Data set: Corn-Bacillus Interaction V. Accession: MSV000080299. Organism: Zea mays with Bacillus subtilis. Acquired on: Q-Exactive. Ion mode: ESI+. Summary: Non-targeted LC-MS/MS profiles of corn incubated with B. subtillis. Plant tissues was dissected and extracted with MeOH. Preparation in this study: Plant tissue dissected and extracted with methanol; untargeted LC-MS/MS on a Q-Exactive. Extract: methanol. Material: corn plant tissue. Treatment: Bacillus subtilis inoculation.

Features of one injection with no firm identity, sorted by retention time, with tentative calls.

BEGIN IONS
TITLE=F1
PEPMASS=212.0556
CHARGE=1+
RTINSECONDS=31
88.0759 16
110.0601 36 C6H8NO+
111.0441 23 C6H7O2+
121.0284 16 C7H5O2+ (C2H5NO3 lost)
121.0648 83 C8H9O+ (CHNO4 lost)
138.0550 62 C7H8NO2+ (C2H2O3 lost)
139.0282 26
139.0406 63
148.0393 26 C8H6NO2+ (CH2O2 + H2O lost)
156.0657 16 C7H10NO3+ (C2O2 lost)
166.0499 100 C8H8NO3+ (CH2O2 lost)
194.1176 26
200.0553 16
212.0552 46 precursor
END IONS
Ion C9H10NO5+, likely [M+H]+ of C9H9NO5; structure open.

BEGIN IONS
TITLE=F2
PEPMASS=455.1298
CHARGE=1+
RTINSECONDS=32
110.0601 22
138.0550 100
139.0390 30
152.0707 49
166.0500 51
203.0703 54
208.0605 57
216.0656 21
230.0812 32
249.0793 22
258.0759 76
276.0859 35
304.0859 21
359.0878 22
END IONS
Tentative formulas, best first: C19H23N2O11+ 0.74. If right, neutral C19H22N2O11, [M+H]+. Assuming C19H23N2O11+: peaks explained: 359.0878 C17H15N2O7+, 276.0859 C14H14NO5+, 258.0759 C14H12NO4+, 230.0812 C13H12NO3+, 216.0656 C12H10NO3+, 208.0605 C10H10NO4+, 203.0703 C12H11O3+, 166.0500 C8H8NO3+, 152.0707 C8H10NO2+, 139.0390 C7H7O3+, 138.0550 C7H8NO2+, 110.0601 C6H8NO+.

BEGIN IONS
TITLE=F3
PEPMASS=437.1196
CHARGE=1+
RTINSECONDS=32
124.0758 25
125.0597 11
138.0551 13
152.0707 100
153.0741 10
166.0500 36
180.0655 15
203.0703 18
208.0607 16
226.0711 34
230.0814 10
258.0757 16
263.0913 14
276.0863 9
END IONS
Tentative formulas, best first: C19H21N2O10+ 0.53; C20H25N2O5S2+ 0.18. If right, neutral C19H20N2O10, [M+H]+. Assuming C19H21N2O10+: peaks explained: 276.0863 C14H14NO5+, 263.0913 C14H15O5+, 258.0757 C14H12NO4+, 230.0814 C13H12NO3+, 226.0711 C10H12NO5+, 208.0607 C10H10NO4+, 203.0703 C12H11O3+, 180.0655 C9H10NO3+, 166.0500 C8H8NO3+, 152.0707 C8H10NO2+, 138.0551 C7H8NO2+, 125.0597 C7H9O2+, 124.0758 C7H10NO+.

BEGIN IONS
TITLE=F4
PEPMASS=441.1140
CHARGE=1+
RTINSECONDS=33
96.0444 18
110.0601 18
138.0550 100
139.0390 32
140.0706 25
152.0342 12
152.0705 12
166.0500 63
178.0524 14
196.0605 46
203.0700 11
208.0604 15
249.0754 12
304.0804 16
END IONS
Tentative formulas, best first: C18H21N2O11+ 0.86. If right, neutral C18H20N2O11, [M+H]+. Assuming C18H21N2O11+: assigned ions: 304.0804 C15H14NO6+, 249.0754 C13H13O5+, 208.0604 C10H10NO4+, 203.0700 C12H11O3+, 196.0605 C9H10NO4+, 166.0500 C8H8NO3+, 152.0705 C8H10NO2+, 152.0342 C7H6NO3+, 140.0706 C7H10NO2+, 139.0390 C7H7O3+, 138.0550 C7H8NO2+, 110.0601 C6H8NO+, 96.0444 C5H6NO+.

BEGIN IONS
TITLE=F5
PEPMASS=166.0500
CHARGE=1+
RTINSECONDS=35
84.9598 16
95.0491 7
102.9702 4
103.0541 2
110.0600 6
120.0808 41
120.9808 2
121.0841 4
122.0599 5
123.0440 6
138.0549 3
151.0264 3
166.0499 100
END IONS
Ion formula probably C8H8NO3+. This scan alone may not settle the call.

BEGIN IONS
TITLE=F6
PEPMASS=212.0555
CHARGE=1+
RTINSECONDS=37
110.0600 56 C6H8NO+
111.0440 35 C6H7O2+
111.0632 4
138.0549 74 C7H8NO2+ (C2H2O3 lost)
139.0389 100 C7H7O3+ (C2H3NO2 lost)
140.0422 10
166.0499 29 C8H8NO3+ (CH2O2 lost)
END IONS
Likely DIMBOA, COc1ccc2c(c1)OC(O)C(=O)N2O (C9H9NO5, [M+H]+).
Structure candidates for C9H9NO5 [M+H]+, most likely first: 74% DIMBOA, COc1ccc2c(c1)OC(O)C(=O)N2O; 3% 2,5-dihydroxy-7-methoxy-4H-1,4-benzoxazin-3-one, COc1cc(O)c2c(c1)OC(O)C(=O)N2; 23% not listed

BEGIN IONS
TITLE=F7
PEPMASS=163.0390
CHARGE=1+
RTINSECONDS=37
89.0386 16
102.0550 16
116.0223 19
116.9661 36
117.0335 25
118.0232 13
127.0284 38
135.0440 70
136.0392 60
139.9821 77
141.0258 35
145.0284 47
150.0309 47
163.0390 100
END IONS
The ion is C9H7O3+. Some main peaks are unassigned, so the spectrum may be mixed.

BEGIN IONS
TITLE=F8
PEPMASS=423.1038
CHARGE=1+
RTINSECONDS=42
110.0601 16 C6H8NO+
111.0441 8 C6H7O2+
123.0439 5 C7H7O2+
138.0549 53 C7H8NO2+
139.0389 58 C7H7O3+
140.0422 5
166.0499 100 C8H8NO3+
167.0534 11
175.0753 7 C11H11O2+
203.0703 11 C12H11O3+
212.0553 5 C9H10NO5+
258.0764 5 C14H12NO4+
263.0070 6
276.0855 5 C14H14NO5+
END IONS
[2M+H]+ of C9H9NO5; best candidate, uncertain: DIMBOA, COc1ccc2c(c1)OC(O)C(=O)N2O. Another ion of the same compound would help confirm this.

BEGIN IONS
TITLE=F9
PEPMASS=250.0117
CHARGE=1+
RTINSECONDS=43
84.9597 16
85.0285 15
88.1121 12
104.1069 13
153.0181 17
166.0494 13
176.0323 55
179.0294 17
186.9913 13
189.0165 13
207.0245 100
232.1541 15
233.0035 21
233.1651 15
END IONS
Low-mass fragments fit 85.0285 C4H5O2+.

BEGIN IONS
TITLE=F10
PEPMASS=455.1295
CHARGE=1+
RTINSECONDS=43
138.0549 92 C7H8NO2+
139.0390 24 C7H7O3+
152.0706 61 C8H10NO2+
166.0499 79 C8H8NO3+
203.0702 31 C12H11O3+
208.0604 100 C10H10NO4+
258.0756 45 C14H12NO4+
263.0909 28 C14H15O5+
276.0857 22 C14H14NO5+
291.0844 30
304.0798 23 C12H16O9+•
314.0643 23 C13H14O9+•
317.0764 39 C15H13N2O6+
332.0751 27 C16H14NO7+
END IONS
Ion formula probably C19H23N2O11+.

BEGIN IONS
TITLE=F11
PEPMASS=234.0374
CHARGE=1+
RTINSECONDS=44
84.9598 10
86.0965 14
147.0459 7
161.0210 100 C7H6NaO3+ (C2H3NO2 lost)
162.0245 10
164.0186 8
166.0503 5 C8H8NO3+ (CHNaO2 lost)
179.1065 5
186.9939 5
234.0370 13 precursor
END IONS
[M+Na]+ of C9H9NO5; best candidate, uncertain: DIMBOA, COc1ccc2c(c1)OC(O)C(=O)N2O. Another ion of the same compound would help confirm this.

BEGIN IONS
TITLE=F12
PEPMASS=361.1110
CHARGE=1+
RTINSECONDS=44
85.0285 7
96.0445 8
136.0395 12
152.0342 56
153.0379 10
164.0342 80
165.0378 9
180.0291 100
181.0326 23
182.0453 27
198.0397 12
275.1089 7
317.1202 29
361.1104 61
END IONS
The ion is C13H22NaO10+. This scan alone may not settle the call. Some main peaks are unassigned, so the spectrum may be mixed.

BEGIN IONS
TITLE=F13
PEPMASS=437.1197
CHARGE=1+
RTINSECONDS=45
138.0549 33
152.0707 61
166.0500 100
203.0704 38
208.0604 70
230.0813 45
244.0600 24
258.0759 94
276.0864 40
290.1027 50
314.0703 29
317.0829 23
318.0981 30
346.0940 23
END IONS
Low-mass fragments fit 152.0707 C8H10NO2+, 138.0549 C7H8NO2+. Tentative formulas, best first: C20H25N2O5S2+ 0.17.

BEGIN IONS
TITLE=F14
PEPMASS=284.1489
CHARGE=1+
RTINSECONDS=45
105.0699 38 C8H9+
122.0965 6 C8H12N+
134.0964 23 C9H12N+
140.0166 6
196.0062 9
207.9689 4
245.0005 6
248.1279 10 C14H18NO3+ (2 H2O lost)
263.0069 10
266.1383 100 C14H20NO4+ (H2O lost)
267.1416 19
END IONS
Ion C14H22NO5+, likely [M+H]+ of C14H21NO5; structure open. This scan alone may not settle the call.
Structure candidates for C14H21NO5 [M+H]+, most likely first: 15% OCC1OC(NCCc2ccccc2)C(O)C(O)C1O (in silico); 85% not listed

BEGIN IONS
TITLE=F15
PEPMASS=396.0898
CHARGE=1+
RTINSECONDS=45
86.0973 11 C5H12N+
105.0699 23 C8H9+
122.0964 19 C8H12N+
147.0069 7
160.0372 11 C7H7NNaO2+
161.0233 6 C9H5O3+
166.0523 7
185.0417 12 C6H10NaO5+
193.0636 7
203.0531 11 C6H12NaO6+
230.0805 6 C13H12NO3+
231.0475 77 C7H12NaO7+
232.0544 6
396.0904 100 precursor
END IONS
[M+Na]+ of C15H19NO10; a weak lead is DIMBOA + O-Hex, COc1ccc2c(c1)OC(OC1OC(CO)C(O)C(O)C1O)C(=O)N2O or something close to it. This scan alone may not settle the call.
Structure candidates for C15H19NO10 [M+Na]+, most likely first: 58% DIMBOA + O-Hex, COc1ccc2c(c1)OC(OC1OC(CO)C(O)C(O)C1O)C(=O)N2O; 5% COc1ccc2c(c1)OC(O)C(=O)N2OC1OC(CO)C(O)C(O)C1O; 37% not listed
